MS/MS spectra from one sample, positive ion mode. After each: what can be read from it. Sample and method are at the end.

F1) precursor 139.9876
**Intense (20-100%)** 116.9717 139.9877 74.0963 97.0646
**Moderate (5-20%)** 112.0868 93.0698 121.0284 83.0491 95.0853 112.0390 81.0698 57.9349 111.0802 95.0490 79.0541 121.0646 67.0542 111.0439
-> Not annotated. tR 465 s.

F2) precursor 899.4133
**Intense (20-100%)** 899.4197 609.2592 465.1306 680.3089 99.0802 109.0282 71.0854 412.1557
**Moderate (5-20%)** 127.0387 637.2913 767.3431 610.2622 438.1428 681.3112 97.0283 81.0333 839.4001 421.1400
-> Small ions: 127.0387 C6H7O3+, 109.0282 C6H5O2+, 99.0802 C6H11O+, 97.0283 C5H5O2+, 81.0333 C5H5O+, 71.0854 C5H11+. tR 466 s.

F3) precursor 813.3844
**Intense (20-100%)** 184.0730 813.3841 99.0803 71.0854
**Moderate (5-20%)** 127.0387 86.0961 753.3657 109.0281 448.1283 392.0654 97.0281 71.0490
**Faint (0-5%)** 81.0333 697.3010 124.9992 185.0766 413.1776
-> Small ions: 127.0387 C6H7O3+, 109.0281 C6H5O2+, 99.0803 C6H11O+, 97.0281 C5H5O2+, 86.0961 C5H12N+, 71.0854 C5H11+, 71.0490 C4H7O+. tR 467 s.

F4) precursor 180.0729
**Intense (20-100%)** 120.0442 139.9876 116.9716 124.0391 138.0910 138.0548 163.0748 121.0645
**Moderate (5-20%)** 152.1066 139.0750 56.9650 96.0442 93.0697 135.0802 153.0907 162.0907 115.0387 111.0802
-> Small ions: 96.0442 C5H6NO+. tR 469 s.

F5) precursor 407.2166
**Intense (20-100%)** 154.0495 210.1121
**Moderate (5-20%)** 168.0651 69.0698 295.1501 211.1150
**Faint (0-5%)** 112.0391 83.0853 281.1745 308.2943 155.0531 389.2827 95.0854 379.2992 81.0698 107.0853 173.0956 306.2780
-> Candidate ion formulas, none certain: C21H31N2O6+, score 0.38. Small ions: 168.0651 C8H10NO3+, 154.0495 C7H8NO3+, 69.0698 C5H9+. tR 470 s.

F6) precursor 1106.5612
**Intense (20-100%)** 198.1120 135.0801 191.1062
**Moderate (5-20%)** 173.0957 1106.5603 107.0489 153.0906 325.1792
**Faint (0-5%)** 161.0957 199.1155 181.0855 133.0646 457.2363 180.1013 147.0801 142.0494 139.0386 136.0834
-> Small ions: 135.0801 C9H11O+, 107.0489 C7H7O+. tR 470 s.

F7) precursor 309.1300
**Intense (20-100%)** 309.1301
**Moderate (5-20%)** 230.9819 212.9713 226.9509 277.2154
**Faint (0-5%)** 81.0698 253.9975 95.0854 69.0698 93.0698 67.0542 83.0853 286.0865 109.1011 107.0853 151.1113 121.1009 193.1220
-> Ion formula probably C14H22NaO6+. This scan alone may not settle the call. tR 472 s.
Fragment ions: 309.1301 precursor; 193.1220 C12H17O2+; 151.1113 C10H15O+; 121.1009 C9H13+; 109.1011 C8H13+; 107.0853 C8H11+; 95.0854 C7H11+; 93.0698 C7H9+; 83.0853 C6H11+; 81.0698 C6H9+; 69.0698 C5H9+; 67.0542 C5H7+

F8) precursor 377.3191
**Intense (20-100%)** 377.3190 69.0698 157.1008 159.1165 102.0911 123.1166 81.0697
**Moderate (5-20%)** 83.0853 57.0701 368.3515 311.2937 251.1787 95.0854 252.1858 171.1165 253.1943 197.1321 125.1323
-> C28H41+; most likely C28H44O2 as [M+H-2H2O]+. No structure assigned. tR 472 s.
Structure candidates for C28H44O2 [M+H-2H2O]+, most likely first: 5,6-Epoxyergosterol, CC(C)C(C)C=CC(C)C1CCC2C3=CC4OC45CC(O)CCC5(C)C3CCC21C, p=0.20; CC(C)C(C)C=CC(C)C1CCC2C3=CCC4(O)CC(O)CCC4(C)C3=CCC21C (in silico), p=0.04; CC(C)C(C)C=CC(C)C1CCC2C3=CC(O)C4=CC(O)CCC4(C)C3CCC21C (in silico), p=0.04; other, p=0.72
Fragment ions: 377.3190 precursor; 253.1943 C19H25+; 251.1787 C19H23+; 197.1321 C15H17+; 171.1165 C13H15+; 159.1165 C12H15+; 157.1008 C12H13+; 125.1323 C9H17+; 123.1166 C9H15+; 95.0854 C7H11+; 83.0853 C6H11+; 81.0697 C6H9+; 69.0698 C5H9+; 57.0701 C4H9+

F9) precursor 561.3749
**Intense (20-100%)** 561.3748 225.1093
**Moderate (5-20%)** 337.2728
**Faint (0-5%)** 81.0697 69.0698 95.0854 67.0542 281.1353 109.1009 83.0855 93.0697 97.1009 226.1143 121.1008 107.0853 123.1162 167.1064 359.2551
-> Ion formula probably C31H54NaO7+. tR 473 s.
Fragment ions: 561.3748 precursor; 337.2728 C21H37O3+; 281.1353 C13H22NaO5+; 225.1093 C10H18NaO4+; 109.1009 C8H13+; 95.0854 C7H11+; 93.0697 C7H9+; 83.0855 C6H11+; 81.0697 C6H9+; 69.0698 C5H9+; 67.0542 C5H7+

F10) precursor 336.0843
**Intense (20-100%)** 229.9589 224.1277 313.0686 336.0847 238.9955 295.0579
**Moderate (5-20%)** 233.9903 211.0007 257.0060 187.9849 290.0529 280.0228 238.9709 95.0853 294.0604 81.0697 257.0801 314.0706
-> Small ions: 95.0853 C7H11+, 81.0697 C6H9+. tR 474 s.

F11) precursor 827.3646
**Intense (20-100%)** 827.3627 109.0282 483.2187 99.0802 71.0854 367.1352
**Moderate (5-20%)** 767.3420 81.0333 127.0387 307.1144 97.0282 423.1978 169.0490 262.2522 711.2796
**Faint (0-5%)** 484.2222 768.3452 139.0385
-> C38H60NaO18+; most likely C38H60O18 as [M+Na]+. No structure assigned. tR 477 s.
Fragment ions: 827.3627 precursor; 767.3420 C36H56NaO16+ (C2H4O2 lost); 711.2796 C32H48NaO16+; 483.2187 C22H36NaO10+; 423.1978 C20H32NaO8+; 367.1352 C16H24NaO8+; 307.1144 C14H20NaO6+; 169.0490 C8H9O4+; 139.0385 C7H7O3+; 127.0387 C6H7O3+; 109.0282 C6H5O2+; 99.0802 C6H11O+; 97.0282 C5H5O2+; 81.0333 C5H5O+; 71.0854 C5H11+

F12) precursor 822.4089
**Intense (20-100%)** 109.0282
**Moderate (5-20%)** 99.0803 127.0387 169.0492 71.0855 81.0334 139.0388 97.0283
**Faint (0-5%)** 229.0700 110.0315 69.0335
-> C38H64NO18+; most likely C38H60O18 as [M+NH4]+. No structure assigned. tR 478 s.
Fragment ions: 169.0492 C8H9O4+; 139.0388 C7H7O3+; 127.0387 C6H7O3+; 109.0282 C6H5O2+; 99.0803 C6H11O+; 97.0283 C5H5O2+; 81.0334 C5H5O+; 71.0855 C5H11+

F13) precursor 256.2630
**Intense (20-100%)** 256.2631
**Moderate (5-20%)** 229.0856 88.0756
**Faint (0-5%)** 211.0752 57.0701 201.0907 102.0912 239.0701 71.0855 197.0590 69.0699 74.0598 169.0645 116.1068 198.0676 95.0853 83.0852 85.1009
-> Tentatively Palmitamide, CCCCCCCCCCCCCCCC(N)=O or a related isomer (C16H33NO, [M+H]+). tR 479 s.

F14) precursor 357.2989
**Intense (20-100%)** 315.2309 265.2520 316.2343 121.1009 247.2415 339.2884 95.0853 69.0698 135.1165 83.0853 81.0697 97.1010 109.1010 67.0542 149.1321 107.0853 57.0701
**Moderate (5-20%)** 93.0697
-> Ion formula C21H41O4+; adduct and structure open. tR 479 s.
Fragment ions: 339.2884 C21H39O3+ (H2O lost); 265.2520 C18H33O+ (C3H8O3 lost); 247.2415 C18H31+; 149.1321 C11H17+; 135.1165 C10H15+; 121.1009 C9H13+; 109.1010 C8H13+; 107.0853 C8H11+; 97.1010 C7H13+; 95.0853 C7H11+; 93.0697 C7H9+; 83.0853 C6H11+; 81.0697 C6H9+; 69.0698 C5H9+; 67.0542 C5H7+; 57.0701 C4H9+

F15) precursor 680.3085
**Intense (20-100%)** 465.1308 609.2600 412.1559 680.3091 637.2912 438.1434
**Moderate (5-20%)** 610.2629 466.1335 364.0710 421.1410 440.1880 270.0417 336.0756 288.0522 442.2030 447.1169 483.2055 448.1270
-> Not annotated. tR 480 s.

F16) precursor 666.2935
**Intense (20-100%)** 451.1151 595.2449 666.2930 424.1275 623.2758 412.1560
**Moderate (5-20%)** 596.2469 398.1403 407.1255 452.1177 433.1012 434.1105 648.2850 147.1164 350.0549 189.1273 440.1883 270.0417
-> Small ions: 147.1164 C11H15+. tR 482 s.

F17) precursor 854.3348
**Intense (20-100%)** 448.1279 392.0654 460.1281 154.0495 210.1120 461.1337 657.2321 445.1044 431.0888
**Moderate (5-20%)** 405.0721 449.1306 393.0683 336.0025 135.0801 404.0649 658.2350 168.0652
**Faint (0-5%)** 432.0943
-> Small ions: 168.0652 C8H10NO3+, 154.0495 C7H8NO3+, 135.0801 C9H11O+. tR 482 s.

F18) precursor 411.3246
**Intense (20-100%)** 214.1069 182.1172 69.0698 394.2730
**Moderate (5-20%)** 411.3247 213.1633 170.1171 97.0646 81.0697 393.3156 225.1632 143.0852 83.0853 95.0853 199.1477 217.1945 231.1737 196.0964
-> Ion formula C28H43O2+; adduct and structure open. This scan alone may not settle the call. Much of the strong signal is not assigned to this ion. tR 483 s.

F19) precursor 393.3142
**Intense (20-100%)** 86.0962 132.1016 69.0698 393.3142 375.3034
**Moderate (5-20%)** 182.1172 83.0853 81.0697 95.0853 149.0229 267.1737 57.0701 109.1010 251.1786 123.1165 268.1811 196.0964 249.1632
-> Precursor loses H2O to 375.3034. Small ions: 132.1016 C6H14NO2+, 123.1165 C9H15+, 109.1010 C8H13+, 95.0853 C7H11+, 86.0962 C5H12N+, 83.0853 C6H11+, 81.0697 C6H9+, 69.0698 C5H9+, 57.0701 C4H9+. Possible markers: 86.0962 (leucine or isoleucine immonium). tR 483 s.

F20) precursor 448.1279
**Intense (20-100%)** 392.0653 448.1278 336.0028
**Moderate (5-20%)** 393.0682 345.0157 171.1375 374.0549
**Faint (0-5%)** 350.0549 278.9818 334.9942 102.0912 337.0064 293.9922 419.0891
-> Reads as metal adduct ion. tR 483 s.

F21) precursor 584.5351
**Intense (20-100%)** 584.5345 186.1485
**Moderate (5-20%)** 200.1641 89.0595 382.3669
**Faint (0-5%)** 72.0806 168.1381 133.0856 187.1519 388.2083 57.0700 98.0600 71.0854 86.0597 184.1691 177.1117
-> Candidate ion formulas, none certain: C34H70N3O4+, score 0.15. Small ions: 168.1381 C10H18NO+, 89.0595 C4H9O2+, 72.0806 C4H10N+. tR 483 s.

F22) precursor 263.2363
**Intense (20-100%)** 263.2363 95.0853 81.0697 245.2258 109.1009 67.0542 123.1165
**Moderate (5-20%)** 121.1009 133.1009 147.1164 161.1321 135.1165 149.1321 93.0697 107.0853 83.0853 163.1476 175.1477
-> Ion formula C18H31O+; adduct and structure open. tR 484 s.
Fragment ions: 263.2363 precursor; 245.2258 C18H29+ (H2O lost); 175.1477 C13H19+ (C5H12O lost); 163.1476 C12H19+; 161.1321 C12H17+; 149.1321 C11H17+; 147.1164 C11H15+; 135.1165 C10H15+; 133.1009 C10H13+; 123.1165 C9H15+; 121.1009 C9H13+; 109.1009 C8H13+; 107.0853 C8H11+; 95.0853 C7H11+; 93.0697 C7H9+; 83.0853 C6H11+; 81.0697 C6H9+; 67.0542 C5H7+

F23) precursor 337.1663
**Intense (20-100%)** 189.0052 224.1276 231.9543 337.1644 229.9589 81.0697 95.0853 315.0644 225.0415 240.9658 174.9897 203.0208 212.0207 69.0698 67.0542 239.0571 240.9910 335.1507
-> Reads as nickel adduct ion (NiC18H31O2+). This scan alone may not settle the call. tR 484 s.

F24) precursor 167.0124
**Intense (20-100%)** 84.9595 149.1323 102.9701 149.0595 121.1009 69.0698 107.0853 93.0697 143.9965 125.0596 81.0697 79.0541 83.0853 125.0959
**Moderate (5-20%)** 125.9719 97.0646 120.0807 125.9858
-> Unknown. tR 484 s.

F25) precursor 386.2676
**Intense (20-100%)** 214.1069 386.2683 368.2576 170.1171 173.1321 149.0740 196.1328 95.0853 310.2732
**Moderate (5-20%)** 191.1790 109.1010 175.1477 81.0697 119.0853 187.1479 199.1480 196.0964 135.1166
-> C24H36NO3+; most likely C24H35NO3 as [M+H]+. No structure assigned. tR 484 s.
Fragment ions: 386.2683 precursor; 368.2576 C24H34NO2+ (H2O lost); 199.1480 C15H19+; 196.1328 C11H18NO2+; 196.0964 C10H14NO3+; 191.1790 C14H23+; 187.1479 C14H19+; 175.1477 C13H19+; 173.1321 C13H17+; 170.1171 C9H16NO2+; 135.1166 C10H15+; 119.0853 C9H11+; 109.1010 C8H13+; 95.0853 C7H11+; 81.0697 C6H9+

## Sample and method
Sample origin: Alternaria
Acquired on: Q Exactive
Study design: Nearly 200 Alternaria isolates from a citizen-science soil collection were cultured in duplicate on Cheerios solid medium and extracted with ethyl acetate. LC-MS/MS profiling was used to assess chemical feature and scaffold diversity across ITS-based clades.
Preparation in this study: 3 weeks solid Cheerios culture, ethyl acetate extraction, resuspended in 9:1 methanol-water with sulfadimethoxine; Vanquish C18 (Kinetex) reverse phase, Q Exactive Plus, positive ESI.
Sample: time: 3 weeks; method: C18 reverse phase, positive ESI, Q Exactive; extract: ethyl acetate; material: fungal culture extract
Dataset: Chemical and Genetic Fungal Diversity
Tags: LCMS, ALTERNARIA
